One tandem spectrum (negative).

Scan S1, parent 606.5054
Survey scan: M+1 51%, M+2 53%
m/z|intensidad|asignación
250.912|0.65|
371.311|1.00|C23H44ClO-
Interpretation: Likely N-[2-(4-hydroxyphenyl)ethyl]triacontanamide, CCCCCCCCCCCCCCCCCCCCCCCCCCCCCC(=O)NCCc1ccc(O)cc1 or a close isomer (C38H69NO2, [M+Cl]-). Likely class: Phenols. This ion alone may not settle the call. Elutes at 329 s. Energy setting: 20.

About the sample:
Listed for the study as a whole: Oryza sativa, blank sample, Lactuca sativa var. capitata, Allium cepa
Mass spectrometer: Waters Xevo G2 Q-Tof
This injection: tissue: leaf, stem; organism: Allium tuberosum; growth med: soil (promix and vermiculite)
Dataset: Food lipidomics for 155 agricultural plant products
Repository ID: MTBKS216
